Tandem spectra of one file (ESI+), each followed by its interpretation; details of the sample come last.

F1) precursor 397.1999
101.0238 4 C4H5O3+
107.0848 9 C8H11+
119.0851 44 C9H11+
129.0538 6 C6H9O3+
133.0642 32 C9H9O+
133.1004 6 C10H13+
135.0797 79 C9H11O+
145.1003 8 C11H13+
149.0957 9 C10H13O+
157.1012 5 C12H13+
161.0945 4 C11H13O+
171.1159 6 C13H15+
173.0964 4 C12H13O+
199.1117 8 C14H15O+
207.1004 40 C12H15O3+
217.1226 4 C14H17O2+
263.1264 35 C15H19O4+
397.1996 100 C24H29O5+ (precursor)
Tentative composition C24H29O5+. Estimated probability 0.58. Observed at 71 s.
Ranked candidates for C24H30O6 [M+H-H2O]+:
  Dimethyldibenzylidene sorbitol, Cc1ccc(C2OC3COC(c4ccc(C)c(C)c4)OC3C(C(O)CO)O2)cc1C, p=10%
  Cc1cc(C)cc(C2OC3COC(c4cc(C)cc(C)c4)OC3C(C(O)CO)O2)c1, p=3%
  other, p=87%

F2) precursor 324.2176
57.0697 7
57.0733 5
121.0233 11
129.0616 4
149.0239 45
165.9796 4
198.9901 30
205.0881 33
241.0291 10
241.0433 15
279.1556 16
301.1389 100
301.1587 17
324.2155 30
Tentative composition C18H30NO4+. Much of the strong signal is not assigned to this ion. Observed at 71 s.

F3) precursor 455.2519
59.0626 52
143.0102 2
149.0238 11 C8H5O3+
191.0686 3
199.0721 24 C8H11N2O4+
208.1051 3
209.0834 4
219.0623 3
265.1321 2
274.2736 19
279.0911 4
279.1576 3
299.1606 39 C14H23N2O5+
399.2073 13
399.2501 100 C25H35O4+ loss of CN2O
399.2832 5
399.3326 8
455.2501 15 C26H35N2O5+ (precursor)
Tentative composition C26H35N2O5+. This ion alone may not settle the call. Estimated probability 0.66. Observed at 69 s.

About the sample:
Organism or sample type: Homo sapiens
Study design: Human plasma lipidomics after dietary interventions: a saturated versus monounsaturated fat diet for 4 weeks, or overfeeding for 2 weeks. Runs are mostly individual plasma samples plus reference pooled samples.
Material: plasma
Study: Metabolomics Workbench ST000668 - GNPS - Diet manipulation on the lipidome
